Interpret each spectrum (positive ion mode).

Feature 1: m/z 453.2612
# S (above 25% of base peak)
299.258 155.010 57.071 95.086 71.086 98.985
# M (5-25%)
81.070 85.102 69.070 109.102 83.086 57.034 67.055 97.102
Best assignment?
Best ion formula, uncertain: C21H42O8P+. Eluted at 328 s.
Peaks:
57.034 C3H5O+
57.071 C4H9+
67.055 C5H7+
69.070 C5H9+
71.086 C5H11+
81.070 C6H9+
83.086 C6H11+
85.102 C6H13+
95.086 C7H11+
97.102 C7H13+
98.985 H4O4P+
109.102 C8H13+
155.010 C3H8O5P+
299.258 C18H35O3+

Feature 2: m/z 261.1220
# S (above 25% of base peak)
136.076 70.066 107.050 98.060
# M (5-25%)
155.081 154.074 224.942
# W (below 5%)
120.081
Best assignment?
Fragments with one fitting formula: 155.081 C7H11N2O2+, 136.076 C8H10NO+, 107.050 C7H7O+, 98.060 C5H8NO+. Often a marker: 136.076 (tyrosine immonium); isomers are possible. Formula: undetermined. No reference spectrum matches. Eluted at 329 s.

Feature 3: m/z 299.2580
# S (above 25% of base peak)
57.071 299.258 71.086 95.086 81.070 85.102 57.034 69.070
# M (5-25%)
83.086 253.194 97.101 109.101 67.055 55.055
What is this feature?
A weak lead: MG 15:0, C18H36O4, [M+H-H2O]+. Eluted at 329 s.
Peaks:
55.055 C4H7+
57.034 C3H5O+
57.071 C4H9+
67.055 C5H7+
69.070 C5H9+
71.086 C5H11+
81.070 C6H9+
83.086 C6H11+
85.102 C6H13+
95.086 C7H11+
97.101 C7H13+
109.101 C8H13+
299.258 C18H35O3+ precursor

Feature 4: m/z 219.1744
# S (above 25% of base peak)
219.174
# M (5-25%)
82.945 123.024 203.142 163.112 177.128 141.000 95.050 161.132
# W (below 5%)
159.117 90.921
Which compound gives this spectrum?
C15H23O+; most likely C15H22O as [M+H]+. No structure assigned. Eluted at 330 s.

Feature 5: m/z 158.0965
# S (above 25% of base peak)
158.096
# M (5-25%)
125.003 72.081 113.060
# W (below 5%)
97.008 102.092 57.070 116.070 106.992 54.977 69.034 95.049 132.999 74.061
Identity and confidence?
Best ion formula, uncertain: C11H12N+. Possibly formed in the source. Eluted at 330 s.

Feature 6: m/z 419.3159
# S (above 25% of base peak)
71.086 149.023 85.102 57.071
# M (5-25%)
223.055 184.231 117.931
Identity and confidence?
C26H43O4+; most likely C26H42O4 as [M+H]+. No structure assigned. Eluted at 330 s.
Structure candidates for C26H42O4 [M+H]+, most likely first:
Diisononyl phthalate, CC(C)CCCCCCOC(=O)c1ccccc1C(=O)OCCCCCCC(C)C (30%)
Bis(3,5,5-trimethylhexyl) phthalate, CC(CCOC(=O)c1ccccc1C(=O)OCCC(C)CC(C)(C)C)CC(C)(C)C (5%)
bis(2,4-dimethylheptyl) benzene-1,2-dicarboxylate, CCCC(C)CC(C)COC(=O)c1ccccc1C(=O)OCC(C)CC(C)CCC (3%)
something else (62%)
Peaks:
57.071 C4H9+
71.086 C5H11+
85.102 C6H13+
149.023 C8H5O3+

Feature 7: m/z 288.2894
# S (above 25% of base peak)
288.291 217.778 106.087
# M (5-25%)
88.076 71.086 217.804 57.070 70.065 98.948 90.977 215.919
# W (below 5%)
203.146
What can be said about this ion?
Ion formula C17H38NO2+; adduct and structure open. Eluted at 332 s.
Structure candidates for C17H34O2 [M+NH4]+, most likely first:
FA 17:0, CCCCCCCCCCCCCCCCC(=O)O (30%)
Methyl hexadecanoate, CCCCCCCCCCCCCCCC(=O)OC (16%)
something else (54%)
Peaks:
57.070 C4H9+
70.065 C4H8N+
71.086 C5H11+
88.076 C4H10NO+
106.087 C4H12NO2+
288.291 C17H38NO2+ precursor

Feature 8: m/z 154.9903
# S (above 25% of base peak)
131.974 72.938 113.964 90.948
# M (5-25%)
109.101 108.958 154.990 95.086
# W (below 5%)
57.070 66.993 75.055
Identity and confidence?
Reads as inorganic or metal-containing ion. Eluted at 333 s.

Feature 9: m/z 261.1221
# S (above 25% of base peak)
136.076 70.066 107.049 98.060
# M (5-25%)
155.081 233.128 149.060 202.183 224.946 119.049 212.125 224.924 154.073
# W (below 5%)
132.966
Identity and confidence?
Mass differences fit CO to 233.128. Fragments with one fitting formula: 136.076 C8H10NO+, 119.049 C8H7O+, 107.049 C7H7O+, 98.060 C5H8NO+. Often a marker: 136.076 (tyrosine immonium); isomers are possible. Formula: undetermined. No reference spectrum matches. Eluted at 334 s.

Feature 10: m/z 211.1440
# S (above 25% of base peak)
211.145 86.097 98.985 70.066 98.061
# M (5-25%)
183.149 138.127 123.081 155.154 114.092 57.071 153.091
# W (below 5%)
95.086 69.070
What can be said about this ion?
Tentatively Cyclo(proline-leucine), CC(C)CC1NC(=O)C2CCCN2C1=O or a related isomer (C11H18N2O2, [M+H]+). Eluted at 337 s.
Structure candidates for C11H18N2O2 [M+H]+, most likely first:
Cyclo(proline-leucine), CC(C)CC1NC(=O)C2CCCN2C1=O (19%)
CC(C)CC1C(=O)NC2CCCN2C1=O (4%)
something else (77%)
Peaks:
57.071 C4H9+
69.070 C5H9+
70.066 C4H8N+
86.097 C5H12N+
95.086 C7H11+
98.061 C5H8NO+
114.092 C6H12NO+
123.081 C8H11O+
138.127 C9H16N+
153.091 C9H13O2+
155.154 C9H19N2+
183.149 C10H19N2O+
211.145 C11H19N2O2+ precursor

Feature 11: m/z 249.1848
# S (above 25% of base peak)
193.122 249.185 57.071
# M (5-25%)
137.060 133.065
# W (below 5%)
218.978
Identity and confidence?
[M+H]+ of C16H24O2, probably 3',5'-Bis(tert-butyl)-4'-hydroxyacetophenone, CC(=O)c1cc(C(C)(C)C)c(O)c(C(C)(C)C)c1. Eluted at 340 s.
Structure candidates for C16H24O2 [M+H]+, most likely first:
3',5'-Bis(tert-butyl)-4'-hydroxyacetophenone, CC(=O)c1cc(C(C)(C)C)c(O)c(C(C)(C)C)c1 (76%)
1-(3,5-ditert-butyl-2-hydroxyphenyl)ethanone, CC(=O)c1cc(C(C)(C)C)cc(C(C)(C)C)c1O (3%)
7-tert-butyl-2,2,8-trimethyl-3,4-dihydrochromen-6-ol, Cc1c2c(cc(O)c1C(C)(C)C)CCC(C)(C)O2 (3%)
something else (18%)
Peaks:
57.071 C4H9+ (*C(C)(C)C)
133.065 C9H9O+
137.060 C8H9O2+
193.122 C12H17O2+ (*c1cc(C(C)=O)cc(C(C)(C)C)c1O)
249.185 C16H25O2+ precursor

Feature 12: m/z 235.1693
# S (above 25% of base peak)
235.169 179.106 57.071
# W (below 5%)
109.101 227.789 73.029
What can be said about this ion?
Tentatively 3,5-Ditert-butyl-4-hydroxybenzaldehyde, CC(C)(C)c1cc(C=O)cc(C(C)(C)C)c1O or a related isomer (C15H22O2, [M+H]+). Eluted at 345 s.
Structure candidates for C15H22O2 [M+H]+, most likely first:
3,5-Ditert-butyl-4-hydroxybenzaldehyde, CC(C)(C)c1cc(C=O)cc(C(C)(C)C)c1O (47%)
3,5-Di-tert-butylsalicylaldehyde, CC(C)(C)c1cc(C=O)c(O)c(C(C)(C)C)c1 (5%)
1-(3-tert-butyl-4-hydroxy-5-propan-2-ylphenyl)ethanone, CC(=O)c1cc(C(C)C)c(O)c(C(C)(C)C)c1 (3%)
something else (45%)
Peaks:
57.071 C4H9+
73.029 C3H5O2+
109.101 C8H13+
179.106 C11H15O2+
235.169 C15H23O2+ precursor

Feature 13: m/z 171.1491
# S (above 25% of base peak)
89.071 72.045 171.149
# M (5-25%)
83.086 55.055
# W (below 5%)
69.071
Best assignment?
C9H19N2O+; most likely C9H18N2O as [M+H]+. No structure assigned. Eluted at 350 s.
Structure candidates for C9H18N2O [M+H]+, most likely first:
3-Cyclohexyl-1,1-dimethylurea, CN(C)C(=O)NC1CCCCC1 (28%)
something else (72%)
Peaks:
55.055 C4H7+
69.071 C5H9+
72.045 C3H6NO+
83.086 C6H11+
89.071 C3H9N2O+
171.149 C9H19N2O+ precursor

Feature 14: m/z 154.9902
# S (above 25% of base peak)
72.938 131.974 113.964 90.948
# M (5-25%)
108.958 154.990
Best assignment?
Reads as inorganic or metal-containing ion. Eluted at 351 s.

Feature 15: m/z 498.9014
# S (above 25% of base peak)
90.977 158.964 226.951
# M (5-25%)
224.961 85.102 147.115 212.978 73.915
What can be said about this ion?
Likely salt cluster ion: C7H3O10F6Na6+. Eluted at 364 s.

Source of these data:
Species: Bacillus subtilis
MS platform: Q Exactive HF
Study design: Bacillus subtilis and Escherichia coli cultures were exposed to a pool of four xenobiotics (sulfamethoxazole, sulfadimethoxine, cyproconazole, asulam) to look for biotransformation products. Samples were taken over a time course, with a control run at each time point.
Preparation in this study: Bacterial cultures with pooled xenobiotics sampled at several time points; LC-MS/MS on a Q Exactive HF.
Time: time point 8
Method: Q Exactive HF
Study: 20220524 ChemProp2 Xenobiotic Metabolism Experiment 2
